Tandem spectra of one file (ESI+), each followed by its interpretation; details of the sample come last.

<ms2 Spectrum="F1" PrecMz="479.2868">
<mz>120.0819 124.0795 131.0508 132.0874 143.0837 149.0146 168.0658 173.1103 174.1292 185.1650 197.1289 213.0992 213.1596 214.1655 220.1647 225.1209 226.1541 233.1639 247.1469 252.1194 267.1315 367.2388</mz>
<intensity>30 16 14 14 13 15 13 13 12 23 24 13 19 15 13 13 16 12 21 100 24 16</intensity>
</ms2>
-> Fragments with one fitting formula: 120.0819 C8H10N+. Possible markers: 120.0819 (phenylalanine immonium). tR 199 s.

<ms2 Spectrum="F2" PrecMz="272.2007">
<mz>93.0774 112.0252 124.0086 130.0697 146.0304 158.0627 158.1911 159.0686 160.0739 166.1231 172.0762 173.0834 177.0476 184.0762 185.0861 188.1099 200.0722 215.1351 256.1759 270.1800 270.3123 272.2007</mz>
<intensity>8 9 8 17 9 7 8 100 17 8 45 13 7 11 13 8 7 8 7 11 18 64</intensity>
<annotation>"" "" "" "" "" "" "" "" "" "C10H16NO+" "C11H10NO+" "" "" "" "" "" "" "" "" "" "" "C18H26NO+ precursor"</annotation>
</ms2>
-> Tentatively 2-Nonylquinolin-4(1h)-One, CCCCCCCCCc1cc(=O)c2ccccc2[nH]1 or a related isomer (C18H25NO, [M+H]+). Class: Quinolines and derivatives. tR 394 s.
Structure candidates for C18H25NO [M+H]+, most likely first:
  2-Nonylquinolin-4(1h)-One, CCCCCCCCCc1cc(=O)c2ccccc2[nH]1 (31%)
  something else (69%)

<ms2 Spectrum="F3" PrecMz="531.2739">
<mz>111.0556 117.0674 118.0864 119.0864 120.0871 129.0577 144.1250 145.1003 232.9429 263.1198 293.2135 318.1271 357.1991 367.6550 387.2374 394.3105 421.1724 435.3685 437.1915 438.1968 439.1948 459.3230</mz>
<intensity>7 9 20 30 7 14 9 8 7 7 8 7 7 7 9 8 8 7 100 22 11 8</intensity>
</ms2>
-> Fragments with one fitting formula: 119.0864 C9H11+, 118.0864 C5H12NO2+, 111.0556 C5H7N2O+. tR 368 s.

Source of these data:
Species named by the depositors: Homo sapiens
MS platform: maXis
Preparation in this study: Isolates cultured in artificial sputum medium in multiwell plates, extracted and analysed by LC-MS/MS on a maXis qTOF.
Medium: artificial sputum medium
Material: culture
Dataset: CF Strains ASM Media
Repository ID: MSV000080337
